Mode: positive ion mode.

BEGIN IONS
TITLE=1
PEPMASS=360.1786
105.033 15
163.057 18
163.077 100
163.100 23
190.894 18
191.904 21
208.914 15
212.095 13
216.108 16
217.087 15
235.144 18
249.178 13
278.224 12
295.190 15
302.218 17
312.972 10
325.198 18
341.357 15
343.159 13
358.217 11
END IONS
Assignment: Best ion formula, uncertain: C20H26NO5+. A better scan would help confirm this. Much of the strong signal is not assigned to this ion. RT = 9.3 min

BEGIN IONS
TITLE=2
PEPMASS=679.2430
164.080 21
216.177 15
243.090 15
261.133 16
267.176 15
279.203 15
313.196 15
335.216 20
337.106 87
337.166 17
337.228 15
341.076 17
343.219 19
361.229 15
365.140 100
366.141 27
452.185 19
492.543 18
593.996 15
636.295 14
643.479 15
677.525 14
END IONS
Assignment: Best ion formula, uncertain: C35H35N8O5S+. RT = 9.5 min.
Ranked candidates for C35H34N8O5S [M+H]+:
  [C-]#[N+]C(=Cc1cc2c(s1)-c1ccc(N(C)CCOC(=O)NCc3ccc(COc4nc(N)nc5nc[nH]c45)cc3)cc1C2(C)C)C(=O)OC, p=20%
  COC(=O)C(C#N)=Cc1cc2c(s1)-c1ccc(N(C)CCOC(=O)NCc3ccc(COc4nc(N)nc5nc[nH]c45)cc3)cc1C2(C)C, p=4%
  not listed, p=76%

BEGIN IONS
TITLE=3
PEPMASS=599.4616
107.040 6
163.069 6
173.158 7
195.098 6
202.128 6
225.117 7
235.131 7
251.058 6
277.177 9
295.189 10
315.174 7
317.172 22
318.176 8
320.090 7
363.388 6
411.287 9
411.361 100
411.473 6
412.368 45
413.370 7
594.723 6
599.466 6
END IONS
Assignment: Best ion formula, uncertain: C38H63O5+. A better scan would help confirm this. RT = 9.2 min.
Peak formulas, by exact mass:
  235.131: C14H19O3+
  277.177: C17H25O3+
  295.189: C17H27O4+
  315.174: C23H23O+
  317.172: C19H25O4+
  411.287: C27H39O3+
  411.361: C29H47O+
  599.466: C38H63O5+ precursor
Ranked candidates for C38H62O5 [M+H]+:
  CCC(CCC(C)C1CCC2C3C(=O)C=C4CC(OC(=O)CCCCCCCC(=O)O)CCC4(C)C3CCC12C)C(C)C (in silico), p=10%
  not listed, p=90%

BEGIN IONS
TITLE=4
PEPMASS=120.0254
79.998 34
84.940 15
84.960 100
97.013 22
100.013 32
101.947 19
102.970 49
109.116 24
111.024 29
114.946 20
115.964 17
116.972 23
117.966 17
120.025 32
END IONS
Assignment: Reads as inorganic or metal-containing ion. A better scan would help confirm this. RT = 10.0 min

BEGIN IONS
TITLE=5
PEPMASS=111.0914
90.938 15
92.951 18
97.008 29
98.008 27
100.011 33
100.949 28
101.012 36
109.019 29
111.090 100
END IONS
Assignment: Best ion formula, uncertain: C6H11N2+. A better scan would help confirm this. RT = 10.0 min

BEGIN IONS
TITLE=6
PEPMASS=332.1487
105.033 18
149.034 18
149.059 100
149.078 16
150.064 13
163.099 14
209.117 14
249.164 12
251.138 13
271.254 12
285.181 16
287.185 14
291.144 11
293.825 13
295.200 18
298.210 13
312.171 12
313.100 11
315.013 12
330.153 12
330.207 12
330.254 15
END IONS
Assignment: Best ion formula, uncertain: C18H22NO5+. RT = 9.7 min

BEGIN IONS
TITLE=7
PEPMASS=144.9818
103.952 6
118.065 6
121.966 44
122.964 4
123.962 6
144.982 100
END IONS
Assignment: Reads as inorganic or metal-containing ion. RT = 9.9 min

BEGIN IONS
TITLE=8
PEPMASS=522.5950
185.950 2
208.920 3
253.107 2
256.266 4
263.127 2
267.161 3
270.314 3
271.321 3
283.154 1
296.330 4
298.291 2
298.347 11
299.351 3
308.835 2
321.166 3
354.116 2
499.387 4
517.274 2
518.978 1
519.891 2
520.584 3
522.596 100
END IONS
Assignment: Best ion formula, uncertain: C36H76N+. RT = 9.3 min

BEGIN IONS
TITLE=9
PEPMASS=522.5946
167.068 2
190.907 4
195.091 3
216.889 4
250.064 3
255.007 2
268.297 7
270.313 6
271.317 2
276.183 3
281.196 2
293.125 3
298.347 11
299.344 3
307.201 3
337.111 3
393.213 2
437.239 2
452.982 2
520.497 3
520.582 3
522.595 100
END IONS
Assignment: Best ion formula, uncertain: C36H76N+. RT = 9.9 min

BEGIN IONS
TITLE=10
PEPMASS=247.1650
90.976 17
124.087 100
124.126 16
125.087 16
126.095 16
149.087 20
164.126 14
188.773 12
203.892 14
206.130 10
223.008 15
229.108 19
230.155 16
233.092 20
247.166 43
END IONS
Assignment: Best ion formula, uncertain: C12H19N6+. A better scan would help confirm this. Much of the strong signal is not assigned to this ion. RT = 10.0 min

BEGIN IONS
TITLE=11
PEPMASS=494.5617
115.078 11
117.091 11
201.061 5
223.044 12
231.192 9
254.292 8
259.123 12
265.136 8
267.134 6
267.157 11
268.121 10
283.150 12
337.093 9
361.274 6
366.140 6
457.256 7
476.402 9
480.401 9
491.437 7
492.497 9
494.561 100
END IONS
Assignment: Best ion formula, uncertain: C34H72N+. A better scan would help confirm this. RT = 9.4 min

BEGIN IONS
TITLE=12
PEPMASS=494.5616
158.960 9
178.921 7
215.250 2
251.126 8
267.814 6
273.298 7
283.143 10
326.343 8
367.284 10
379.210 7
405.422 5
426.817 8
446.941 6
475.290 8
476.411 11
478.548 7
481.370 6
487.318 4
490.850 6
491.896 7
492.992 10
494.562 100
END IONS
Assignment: Best ion formula, uncertain: C34H72N+. A better scan would help confirm this. RT = 9.8 min

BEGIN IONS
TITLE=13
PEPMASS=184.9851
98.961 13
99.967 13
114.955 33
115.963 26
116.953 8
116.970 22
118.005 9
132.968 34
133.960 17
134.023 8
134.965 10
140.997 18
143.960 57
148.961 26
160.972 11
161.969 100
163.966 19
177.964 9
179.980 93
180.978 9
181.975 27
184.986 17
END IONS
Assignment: Reads as inorganic or metal-containing ion. A better scan would help confirm this. RT = 10.0 min

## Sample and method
Instrument: maXis
Method: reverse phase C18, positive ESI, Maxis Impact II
Run type: blank
Project: Lululemon clothes study
